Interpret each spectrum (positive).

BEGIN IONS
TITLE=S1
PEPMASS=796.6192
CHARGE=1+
97.1009 1
109.1008 1
111.1166 1
120.9661 2
124.9999 2
146.9819 60 C2H5NaO4P+
164.0084 3
184.0735 53
185.0769 1
264.2688 2
265.2529 2
407.3508 1
429.2753 1
591.5712 50
613.5538 26
633.5814 3
655.5642 3
736.5322 3
737.5458 100 C41H79NaO7P+ (C3H9N lost)
796.6179 10 C44H88NNaO7P+ precursor
END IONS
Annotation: Best ion formula, uncertain: C44H88NNaO7P+. Class: Glycerophospholipids. Estimated probability 0.80. Eluted at 3755 s.

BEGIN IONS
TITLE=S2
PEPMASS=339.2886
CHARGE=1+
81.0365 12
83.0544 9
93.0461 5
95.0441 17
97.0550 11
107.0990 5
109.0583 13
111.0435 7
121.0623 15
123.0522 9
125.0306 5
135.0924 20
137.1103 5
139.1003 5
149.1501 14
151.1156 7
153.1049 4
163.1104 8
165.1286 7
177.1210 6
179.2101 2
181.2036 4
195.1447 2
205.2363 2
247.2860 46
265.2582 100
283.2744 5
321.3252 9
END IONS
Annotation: Best ion formula, uncertain: C21H39O3+. This scan alone may not settle the call. Much of the strong signal is not assigned to this ion. Eluted at 3684 s.

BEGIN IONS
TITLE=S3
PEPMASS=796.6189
120.9662 1
124.9999 1
146.9820 27 C2H5NaO4P+
164.0087 5 C2H8NNaO4P+
184.0737 72
185.0771 2
264.2694 2
590.5611 1
591.5714 31 C39H75O3+
612.5405 1
613.5543 16
633.5817 3
655.5644 6
736.5344 8
737.5457 100 C41H79NaO7P+ (C3H9N lost)
738.5490 2
753.5422 2
796.6183 25 C44H88NNaO7P+ precursor
END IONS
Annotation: Best ion formula, uncertain: C44H88NNaO7P+. Class: Glycerophospholipids. Estimated probability 0.80. Eluted at 3692 s.

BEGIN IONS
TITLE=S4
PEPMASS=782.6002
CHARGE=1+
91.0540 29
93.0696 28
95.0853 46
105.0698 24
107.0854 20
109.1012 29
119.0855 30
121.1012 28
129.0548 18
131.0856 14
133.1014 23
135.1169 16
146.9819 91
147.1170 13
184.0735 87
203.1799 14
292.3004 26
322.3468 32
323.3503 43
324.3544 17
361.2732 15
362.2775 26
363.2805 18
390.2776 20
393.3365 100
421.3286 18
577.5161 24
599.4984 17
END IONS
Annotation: Low-mass fragments fit 147.1170 C11H15+, 135.1169 C10H15+, 133.1014 C10H13+, 131.0856 C10H11+, 129.0548 C6H9O3+, 121.1012 C9H13+, 119.0855 C9H11+, 109.1012 C8H13+, 107.0854 C8H11+, 105.0698 C8H9+, 95.0853 C7H11+, 93.0696 C7H9+, 91.0540 C7H7+. Often a marker: 91.0540 (benzyl or tropylium); isomers are possible. Eluted at 3685 s.

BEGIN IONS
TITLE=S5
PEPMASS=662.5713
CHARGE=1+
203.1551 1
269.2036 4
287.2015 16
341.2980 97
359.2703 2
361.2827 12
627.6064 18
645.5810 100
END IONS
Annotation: Best ion formula, uncertain: C41H76NO5+. Much of the strong signal is not assigned to this ion. Eluted at 3708 s.

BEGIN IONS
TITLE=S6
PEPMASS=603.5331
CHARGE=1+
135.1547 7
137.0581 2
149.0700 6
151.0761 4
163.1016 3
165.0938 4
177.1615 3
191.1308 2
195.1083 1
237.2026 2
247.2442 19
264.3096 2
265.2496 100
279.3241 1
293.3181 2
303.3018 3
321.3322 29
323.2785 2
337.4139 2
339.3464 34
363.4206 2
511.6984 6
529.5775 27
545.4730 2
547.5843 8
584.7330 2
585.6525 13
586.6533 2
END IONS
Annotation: Best ion formula, uncertain: C39H71O4+. Eluted at 3698 s.

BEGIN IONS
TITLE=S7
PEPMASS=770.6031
146.9819 18 C2H5NaO4P+
164.0086 1
184.0735 47
367.3204 1
381.3362 1
393.3372 2
565.5555 34 C37H73O3+
587.5383 10
629.5441 2
710.5191 4
711.5295 100 C39H77NaO7P+ (C3H9N lost)
770.6034 31 C42H86NNaO7P+ precursor
END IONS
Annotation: Best ion formula, uncertain: C42H86NNaO7P+. Class: Glycerophospholipids. Estimated probability 0.81. Eluted at 3716 s.

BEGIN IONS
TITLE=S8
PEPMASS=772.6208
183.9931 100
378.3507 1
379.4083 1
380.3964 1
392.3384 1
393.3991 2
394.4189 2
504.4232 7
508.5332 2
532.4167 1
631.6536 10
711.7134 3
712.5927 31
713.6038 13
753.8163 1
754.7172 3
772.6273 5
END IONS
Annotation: Best ion formula, uncertain: C44H87NO7P+. Eluted at 3748 s.

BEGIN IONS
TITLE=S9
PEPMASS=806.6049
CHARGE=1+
361.3388 6
387.3514 35
392.4241 2
420.3947 100
421.2583 1
446.4205 39 C26H56NO4+
510.3809 2
665.7223 8
762.6870 2
788.7262 17
END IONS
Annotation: Composition C47H85NO7P+; not identified further. Class: Glycerophospholipids. This scan alone may not settle the call. Estimated probability 0.97. Eluted at 3695 s.

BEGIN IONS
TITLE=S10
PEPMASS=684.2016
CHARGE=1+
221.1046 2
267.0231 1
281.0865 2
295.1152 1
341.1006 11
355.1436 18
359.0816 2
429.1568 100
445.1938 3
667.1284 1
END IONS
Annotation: Reads as siloxane background ion. This scan alone may not settle the call. Estimated probability 0.93. Eluted at 3680 s.

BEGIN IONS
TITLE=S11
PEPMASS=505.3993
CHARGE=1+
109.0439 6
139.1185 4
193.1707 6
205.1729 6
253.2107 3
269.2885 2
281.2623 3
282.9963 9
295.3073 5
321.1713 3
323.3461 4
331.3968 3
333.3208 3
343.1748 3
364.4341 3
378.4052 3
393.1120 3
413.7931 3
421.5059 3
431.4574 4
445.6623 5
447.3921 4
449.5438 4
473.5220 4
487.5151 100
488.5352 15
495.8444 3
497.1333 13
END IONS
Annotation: Best ion formula, uncertain: C30H53N2O4+. This scan alone may not settle the call. Eluted at 3751 s.

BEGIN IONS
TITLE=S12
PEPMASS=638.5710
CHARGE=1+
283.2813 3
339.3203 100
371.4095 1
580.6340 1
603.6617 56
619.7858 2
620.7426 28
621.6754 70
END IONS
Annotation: Best ion formula, uncertain: C39H76NO5+. Much of the strong signal is not assigned to this ion. Eluted at 3696 s.

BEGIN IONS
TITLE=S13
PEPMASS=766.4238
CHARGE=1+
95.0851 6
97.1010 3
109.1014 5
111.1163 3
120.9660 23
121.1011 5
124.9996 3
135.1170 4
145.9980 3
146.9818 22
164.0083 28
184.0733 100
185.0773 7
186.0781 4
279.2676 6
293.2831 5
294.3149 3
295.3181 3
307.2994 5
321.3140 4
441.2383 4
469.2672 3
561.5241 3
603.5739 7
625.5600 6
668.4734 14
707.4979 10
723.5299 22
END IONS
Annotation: Low-mass fragments fit 121.1011 C9H13+, 95.0851 C7H11+. Eluted at 3730 s.

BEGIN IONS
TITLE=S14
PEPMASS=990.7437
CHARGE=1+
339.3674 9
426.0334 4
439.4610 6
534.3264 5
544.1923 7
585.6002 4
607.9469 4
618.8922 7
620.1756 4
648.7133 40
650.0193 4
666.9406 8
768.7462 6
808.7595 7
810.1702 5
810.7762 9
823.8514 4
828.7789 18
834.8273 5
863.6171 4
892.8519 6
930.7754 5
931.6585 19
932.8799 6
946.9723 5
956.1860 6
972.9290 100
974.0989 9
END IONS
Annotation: Best ion formula, uncertain: C54H104NO14+. Another ion of the same compound would help confirm this. Eluted at 3699 s.

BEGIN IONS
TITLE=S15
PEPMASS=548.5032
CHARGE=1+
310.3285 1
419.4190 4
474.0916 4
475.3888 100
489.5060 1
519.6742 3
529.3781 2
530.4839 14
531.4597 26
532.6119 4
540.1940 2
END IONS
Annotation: Composition C35H66NO3+; not identified further. This scan alone may not settle the call. Much of the strong signal is not assigned to this ion. Eluted at 3741 s.

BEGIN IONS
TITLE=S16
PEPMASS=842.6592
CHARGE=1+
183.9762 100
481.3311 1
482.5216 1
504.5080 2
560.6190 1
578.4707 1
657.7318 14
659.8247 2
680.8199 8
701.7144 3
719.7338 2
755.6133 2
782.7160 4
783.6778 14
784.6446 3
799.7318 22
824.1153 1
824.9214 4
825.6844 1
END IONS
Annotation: Best ion formula, uncertain: C48H93NO8P+. This scan alone may not settle the call. Estimated probability 0.65. Eluted at 3746 s.

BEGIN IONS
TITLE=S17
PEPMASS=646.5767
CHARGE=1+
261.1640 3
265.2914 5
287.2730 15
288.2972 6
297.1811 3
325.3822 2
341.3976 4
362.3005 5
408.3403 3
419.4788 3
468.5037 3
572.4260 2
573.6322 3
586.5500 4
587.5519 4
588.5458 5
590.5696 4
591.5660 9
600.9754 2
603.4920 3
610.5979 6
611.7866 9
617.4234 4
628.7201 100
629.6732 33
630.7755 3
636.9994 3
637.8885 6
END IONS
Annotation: Best ion formula, uncertain: C41H76NO4+. This scan alone may not settle the call. Eluted at 3726 s.

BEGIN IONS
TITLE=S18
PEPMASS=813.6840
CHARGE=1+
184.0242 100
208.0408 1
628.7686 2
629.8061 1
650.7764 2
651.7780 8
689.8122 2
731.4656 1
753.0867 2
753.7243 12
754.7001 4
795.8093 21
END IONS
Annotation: Best ion formula, uncertain: C47H94N2O6P+. This scan alone may not settle the call. Eluted at 3729 s.

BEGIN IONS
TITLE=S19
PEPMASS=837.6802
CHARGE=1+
146.9819 20 C2H5NaO4P+
184.0735 4
632.6344 6 C42H82NO2+
653.5974 2
654.6151 100 C42H81NNaO2+ (C5H14NO4P lost)
778.6078 58 C44H86NNaO6P+ (C3H9N lost)
837.6809 6 C47H95N2NaO6P+ precursor
END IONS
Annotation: Likely the lipid SM 42:1;O2 (C47H95N2O6P, [M+Na]+). Estimated probability 0.83. Eluted at 3738 s.

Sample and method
Organism or sample type: Homo sapiens
MS platform: LTQ Orbitrap Velos
Time: 0 hours
Method: lipidomics, positive mode
Material: Calu-3 2B4 cells
Treatment: MERS-CoV expressing RFP infection
Title: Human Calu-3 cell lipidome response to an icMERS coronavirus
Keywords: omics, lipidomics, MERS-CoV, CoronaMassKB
